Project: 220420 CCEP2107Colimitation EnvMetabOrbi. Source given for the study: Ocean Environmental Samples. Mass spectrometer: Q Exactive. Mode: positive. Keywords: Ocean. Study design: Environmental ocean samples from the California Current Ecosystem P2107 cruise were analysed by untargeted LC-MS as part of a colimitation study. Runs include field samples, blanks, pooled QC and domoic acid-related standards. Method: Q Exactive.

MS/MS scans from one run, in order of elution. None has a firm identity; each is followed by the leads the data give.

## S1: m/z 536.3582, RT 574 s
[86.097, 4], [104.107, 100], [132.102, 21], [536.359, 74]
Likely LDGCC 20:5, CCC=CCC=CCC=CCC=CCC=CCCCC(=O)OCC(O)COC(OCC[N+](C)(C)C)C(=O)[O-] or a close isomer (C30H49NO7, [M+H]+). A better scan would help confirm this.
Candidates for C30H49NO7 [M+H]+, with the chance of each: LDGCC 20:5, CCC=CCC=CCC=CCC=CCC=CCCCC(=O)OCC(O)COC(OCC[N+](C)(C)C)C(=O)[O-] (23%) | none of these (77%)
Fragment ions: 86.097 C5H12N+ | 104.107 C5H14NO+ | 132.102 C6H14NO2+ | 536.359 C30H50NO7+ precursor

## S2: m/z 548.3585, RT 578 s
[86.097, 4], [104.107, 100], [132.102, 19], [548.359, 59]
Tentative composition C31H50NO7+. This ion alone may not settle the call.
Fragment ions: 86.097 C5H12N+ | 104.107 C5H14NO+ | 132.102 C6H14NO2+ | 548.359 C31H50NO7+ precursor

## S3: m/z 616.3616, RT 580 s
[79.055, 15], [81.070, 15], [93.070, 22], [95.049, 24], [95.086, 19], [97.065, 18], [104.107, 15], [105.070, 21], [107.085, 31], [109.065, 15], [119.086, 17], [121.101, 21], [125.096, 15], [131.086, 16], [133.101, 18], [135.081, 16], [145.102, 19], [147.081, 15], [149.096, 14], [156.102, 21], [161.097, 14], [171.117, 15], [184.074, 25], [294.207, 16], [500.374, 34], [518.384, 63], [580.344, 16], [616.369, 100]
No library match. Formula candidates: C31H55NO9P+ (score 0.71, explains 89%). If right, neutral C31H54NO9P, [M+H]+. If C31H55NO9P+: main product ions: 518.384 C31H52NO5+, 294.207 C17H28NO3+, 184.074 C5H15NO4P+, 171.117 C13H15+, 161.097 C11H13O+, 156.102 C8H14NO2+, 149.096 C10H13O+, 147.081 C10H11O+, 145.102 C11H13+, 135.081 C9H11O+, 133.101 C10H13+, 131.086 C10H11+, 125.096 C8H13O+, 121.101 C9H13+, 119.086 C9H11+, 109.065 C7H9O+, 107.085 C8H11+, 105.070 C8H9+, 104.107 C5H14NO+, 97.065 C6H9O+, 95.086 C7H11+, 95.049 C6H7O+, 93.070 C7H9+, 81.070 C6H9+, 79.055 C6H7+. Neutral losses: H3PO4 to 518.384.

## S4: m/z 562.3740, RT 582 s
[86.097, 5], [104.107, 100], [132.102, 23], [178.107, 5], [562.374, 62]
Tentatively LDGCC 22:6, CCC=CCC=CCC=CCC=CCC=CCC=CCCC(=O)OCC(O)COC(OCC[N+](C)(C)C)C(=O)[O-] or a related isomer (C32H51NO7, [M+H]+). Class: Glycerolipids.
Candidates for C32H51NO7 [M+H]+, with the chance of each: LDGCC 22:6, CCC=CCC=CCC=CCC=CCC=CCC=CCCC(=O)OCC(O)COC(OCC[N+](C)(C)C)C(=O)[O-] (67%) | CCC=CCC=CCC=CCC=CCC=CCC=CCCC(=O)OC(CO)COC(OCC[N+](C)(C)C)C(=O)[O-] (in silico) (3%) | none of these (30%)
Fragment ions: 86.097 C5H12N+ | 104.107 C5H14NO+ | 132.102 C6H14NO2+ | 178.107 C7H16NO4+ | 562.374 C32H52NO7+ precursor

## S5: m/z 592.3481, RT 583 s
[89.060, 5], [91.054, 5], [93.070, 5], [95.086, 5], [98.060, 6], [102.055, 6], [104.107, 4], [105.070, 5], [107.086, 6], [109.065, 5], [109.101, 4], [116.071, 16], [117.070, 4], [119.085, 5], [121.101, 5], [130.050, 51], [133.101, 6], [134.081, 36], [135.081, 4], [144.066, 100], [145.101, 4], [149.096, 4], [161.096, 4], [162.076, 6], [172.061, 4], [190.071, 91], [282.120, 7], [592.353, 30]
Tentative composition C32H50NO9+. A better scan would help confirm this.
Fragment ions: 91.054 C7H7+ | 93.070 C7H9+ | 95.086 C7H11+ | 98.060 C5H8NO+ | 102.055 C4H8NO2+ | 104.107 C5H14NO+ | 105.070 C8H9+ | 107.086 C8H11+ | 109.065 C7H9O+ | 109.101 C8H13+ | 116.071 C5H10NO2+ | 119.085 C9H11+ | 121.101 C9H13+ | 130.050 C5H8NO3+ | 133.101 C10H13+ | 134.081 C5H12NO3+ | 144.066 C6H10NO3+ | 145.101 C11H13+ | 162.076 C6H12NO4+ | 190.071 C7H12NO5+ | 592.353 C32H50NO9+ precursor

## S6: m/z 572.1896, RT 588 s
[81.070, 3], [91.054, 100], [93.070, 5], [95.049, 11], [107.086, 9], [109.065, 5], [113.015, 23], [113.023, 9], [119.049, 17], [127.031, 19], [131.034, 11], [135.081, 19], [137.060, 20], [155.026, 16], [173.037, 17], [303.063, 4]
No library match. Formula candidates: C25H35NO12P+ (score 0.34, explains 100%). Low-mass fragments fit 137.060 C8H9O2+, 135.081 C9H11O+, 131.034 C5H7O4+, 113.023 C5H5O3+, 109.065 C7H9O+, 107.086 C8H11+, 95.049 C6H7O+, 93.070 C7H9+, 91.054 C7H7+. Commonly read as 91.054 (benzyl or tropylium), though other structures fit.

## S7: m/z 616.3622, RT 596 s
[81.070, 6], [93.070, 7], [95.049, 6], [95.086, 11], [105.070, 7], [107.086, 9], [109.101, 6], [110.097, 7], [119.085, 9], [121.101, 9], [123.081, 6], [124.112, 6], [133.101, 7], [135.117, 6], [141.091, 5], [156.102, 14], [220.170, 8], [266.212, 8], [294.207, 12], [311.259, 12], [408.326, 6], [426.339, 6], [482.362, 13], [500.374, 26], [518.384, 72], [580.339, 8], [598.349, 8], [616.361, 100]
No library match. Formula candidates: C31H55NO9P+ (score 0.81, explains 92%). If right, neutral C31H54NO9P, [M+H]+. If C31H55NO9P+: assigned ions: 598.349 C31H53NO8P+, 580.339 C31H51NO7P+, 518.384 C31H52NO5+, 408.326 C28H42NO+, 311.259 C19H35O3+, 294.207 C17H28NO3+, 266.212 C16H28NO2+, 220.170 C14H22NO+, 156.102 C8H14NO2+, 141.091 C8H13O2+, 135.117 C10H15+, 133.101 C10H13+, 124.112 C8H14N+, 123.081 C8H11O+, 121.101 C9H13+, 119.085 C9H11+, 110.097 C7H12N+, 109.101 C8H13+, 107.086 C8H11+, 105.070 C8H9+, 95.086 C7H11+, 95.049 C6H7O+, 93.070 C7H9+, 81.070 C6H9+. Neutral losses: H3PO4 to 518.384.

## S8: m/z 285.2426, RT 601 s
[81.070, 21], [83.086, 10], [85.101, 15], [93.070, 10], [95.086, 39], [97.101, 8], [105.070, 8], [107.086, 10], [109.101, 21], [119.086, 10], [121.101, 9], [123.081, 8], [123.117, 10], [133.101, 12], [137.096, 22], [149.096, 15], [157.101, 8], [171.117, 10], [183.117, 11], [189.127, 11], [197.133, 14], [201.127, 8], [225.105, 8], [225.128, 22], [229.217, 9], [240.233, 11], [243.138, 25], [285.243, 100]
Composition C17H33O3+; not identified further. A better scan would help confirm this.
Fragment ions: 81.070 C6H9+ | 83.086 C6H11+ | 85.101 C6H13+ | 93.070 C7H9+ loss of C10H24O3 | 95.086 C7H11+ loss of C10H22O3 | 97.101 C7H13+ loss of C10H20O3 | 105.070 C8H9+ loss of C9H24O3 | 107.086 C8H11+ loss of C9H22O3 | 109.101 C8H13+ loss of C9H20O3 | 119.086 C9H11+ loss of C8H22O3 | 121.101 C9H13+ loss of C8H20O3 | 123.081 C8H11O+ loss of C9H22O2 | 123.117 C9H15+ loss of C8H18O3 | 133.101 C10H13+ loss of C7H20O3 | 137.096 C9H13O+ loss of C8H20O2 | 149.096 C10H13O+ loss of C7H20O2 | 229.217 C14H29O2+ loss of C3H4O | 285.243 C17H33O3+ precursor

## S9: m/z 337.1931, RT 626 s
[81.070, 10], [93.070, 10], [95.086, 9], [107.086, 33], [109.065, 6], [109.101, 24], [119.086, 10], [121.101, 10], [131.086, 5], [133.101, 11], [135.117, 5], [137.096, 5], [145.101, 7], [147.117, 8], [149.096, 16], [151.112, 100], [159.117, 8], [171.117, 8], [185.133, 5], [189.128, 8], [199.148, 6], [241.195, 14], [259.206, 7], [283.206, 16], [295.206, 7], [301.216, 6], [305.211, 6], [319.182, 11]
Tentative composition C19H30O3P+. This ion alone may not settle the call.

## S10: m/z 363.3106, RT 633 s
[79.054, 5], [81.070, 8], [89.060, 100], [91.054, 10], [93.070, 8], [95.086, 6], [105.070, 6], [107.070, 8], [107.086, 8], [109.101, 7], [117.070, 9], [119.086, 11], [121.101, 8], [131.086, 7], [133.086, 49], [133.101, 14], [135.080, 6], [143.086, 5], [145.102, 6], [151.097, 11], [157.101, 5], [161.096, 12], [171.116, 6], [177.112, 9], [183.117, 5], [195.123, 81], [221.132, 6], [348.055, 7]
Likely 3,6,9,12-Tetraoxatetracosan-1-ol, CCCCCCCCCCCCOCCOCCOCCOCCO or a close isomer (C20H42O5, [M+H]+). Class: Organooxygen compounds.
Candidates for C20H42O5 [M+H]+, with the chance of each: 3,6,9,12-Tetraoxatetracosan-1-ol, CCCCCCCCCCCCOCCOCCOCCOCCO (22%) | none of these (78%)
Fragment ions: 79.054 C6H7+ | 81.070 C6H9+ | 91.054 C7H7+ | 93.070 C7H9+ | 95.086 C7H11+ | 105.070 C8H9+ | 107.070 C4H11O3+ | 107.086 C8H11+ | 109.101 C8H13+ | 117.070 C9H9+ | 119.086 C9H11+ | 121.101 C9H13+ | 131.086 C10H11+ | 133.101 C10H13+ | 135.080 C9H11O+ | 145.102 C11H13+ | 151.097 C6H15O4+ | 195.123 C8H19O5+ loss of C12H24

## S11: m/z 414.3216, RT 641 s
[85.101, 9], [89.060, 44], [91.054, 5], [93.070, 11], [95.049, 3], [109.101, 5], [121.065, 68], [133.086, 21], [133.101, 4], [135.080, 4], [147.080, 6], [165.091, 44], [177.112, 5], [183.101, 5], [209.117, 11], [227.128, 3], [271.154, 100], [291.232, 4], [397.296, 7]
Likely formula C23H40O5 ([M+NH4]+, ion C23H44NO5+).
Candidates for C23H40O5 [M+NH4]+, with the chance of each: CCCCCCC(C)(C)c1ccc(OCCOCCOCCOCCO)cc1 (30%) | none of these (70%)
Fragment ions: 85.101 C6H13+ | 91.054 C7H7+ | 93.070 C7H9+ | 109.101 C8H13+ | 121.065 C8H9O+ | 147.080 C10H11O+ | 165.091 C10H13O2+ | 183.101 C10H15O3+ | 209.117 C12H17O3+ | 271.154 C14H23O5+ loss of C9H21N | 397.296 C23H41O5+ loss of NH3

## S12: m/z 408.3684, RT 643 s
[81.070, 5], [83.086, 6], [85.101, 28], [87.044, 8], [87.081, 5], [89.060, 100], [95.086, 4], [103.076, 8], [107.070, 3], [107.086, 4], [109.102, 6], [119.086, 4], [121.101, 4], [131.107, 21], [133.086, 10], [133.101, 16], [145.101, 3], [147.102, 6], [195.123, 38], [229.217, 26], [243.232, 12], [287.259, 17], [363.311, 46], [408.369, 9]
Tentative composition C22H50NO5+.
Candidates for C22H46O5 [M+NH4]+, with the chance of each: 1-[2-[2-[2-(2-ethoxyethoxy)ethoxy]ethoxy]ethoxy]dodecane, CCCCCCCCCCCCOCCOCCOCCOCCOCC (9%) | 2-[2-[2-(2-tetradecoxyethoxy)ethoxy]ethoxy]ethanol, CCCCCCCCCCCCCCOCCOCCOCCOCCO (5%) | none of these (86%)
Fragment ions: 81.070 C6H9+ | 83.086 C6H11+ | 85.101 C6H13+ | 87.044 C4H7O2+ | 87.081 C5H11O+ | 103.076 C5H11O2+ | 109.102 C8H13+ | 131.107 C7H15O2+ | 133.101 C10H13+ | 147.102 C7H15O3+ | 195.123 C8H19O5+ | 363.311 C20H43O5+ loss of C2H7N | 408.369 C22H50NO5+ precursor

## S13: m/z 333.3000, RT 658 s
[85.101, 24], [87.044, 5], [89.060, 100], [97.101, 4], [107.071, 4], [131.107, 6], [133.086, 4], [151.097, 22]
Tentatively 2-[2-(2-tridecoxyethoxy)ethoxy]ethanol, CCCCCCCCCCCCCOCCOCCOCCO or a related isomer (C19H40O4, [M+H]+).
Candidates for C19H40O4 [M+H]+, with the chance of each: 2-[2-(2-tridecoxyethoxy)ethoxy]ethanol, CCCCCCCCCCCCCOCCOCCOCCO (60%) | 2-[2-[2-(11-methyldodecoxy)ethoxy]ethoxy]ethanol, CC(C)CCCCCCCCCCOCCOCCOCCO (4%) | none of these (36%)
Fragment ions: 85.101 C6H13+ | 87.044 C4H7O2+ | 131.107 C7H15O2+ | 151.097 C6H15O4+ loss of C13H26

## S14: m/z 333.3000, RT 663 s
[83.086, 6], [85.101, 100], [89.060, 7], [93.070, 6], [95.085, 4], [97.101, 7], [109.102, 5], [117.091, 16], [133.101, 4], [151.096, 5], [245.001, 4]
Tentatively 2-[2-(2-tridecoxyethoxy)ethoxy]ethanol, CCCCCCCCCCCCCOCCOCCOCCO or a related isomer (C19H40O4, [M+H]+).
Candidates for C19H40O4 [M+H]+, with the chance of each: 1-[1-(1-decoxypropan-2-yloxy)propan-2-yloxy]propan-2-ol, CCCCCCCCCCOCC(C)OCC(C)OCC(C)O (26%) | 2-[2-(2-tridecoxyethoxy)ethoxy]ethanol, CCCCCCCCCCCCCOCCOCCOCCO (11%) | CC(CO)OCC(C)OCC(C)OC(C)(C)C(C)CC(C)(C)C (3%) | none of these (60%)
Fragment ions: 83.086 C6H11+ | 85.101 C6H13+ | 93.070 C7H9+ | 95.085 C7H11+ | 97.101 C7H13+ | 109.102 C8H13+ | 117.091 C6H13O2+ | 133.101 C10H13+ | 151.096 C6H15O4+ loss of C13H26

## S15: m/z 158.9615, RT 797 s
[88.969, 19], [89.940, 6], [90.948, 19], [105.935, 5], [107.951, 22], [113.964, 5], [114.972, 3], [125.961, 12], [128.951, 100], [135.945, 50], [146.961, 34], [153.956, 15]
Reads as inorganic or metal-containing ion.

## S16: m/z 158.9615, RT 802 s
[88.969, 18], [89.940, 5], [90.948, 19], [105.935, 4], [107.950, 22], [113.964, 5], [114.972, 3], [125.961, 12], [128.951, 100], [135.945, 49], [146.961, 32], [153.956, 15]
Reads as inorganic or metal-containing ion.

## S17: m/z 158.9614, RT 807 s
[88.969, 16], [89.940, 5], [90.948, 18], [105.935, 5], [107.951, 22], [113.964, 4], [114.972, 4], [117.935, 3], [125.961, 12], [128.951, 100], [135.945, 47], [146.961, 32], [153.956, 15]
Reads as inorganic or metal-containing ion.

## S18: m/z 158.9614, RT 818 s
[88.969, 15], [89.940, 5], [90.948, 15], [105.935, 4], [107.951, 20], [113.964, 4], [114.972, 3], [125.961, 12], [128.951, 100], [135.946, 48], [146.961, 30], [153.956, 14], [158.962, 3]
Reads as inorganic or metal-containing ion.

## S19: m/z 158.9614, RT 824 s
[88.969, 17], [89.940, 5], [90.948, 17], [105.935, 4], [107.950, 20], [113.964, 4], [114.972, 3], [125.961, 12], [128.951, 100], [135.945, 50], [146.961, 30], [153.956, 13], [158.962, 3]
Reads as inorganic or metal-containing ion.
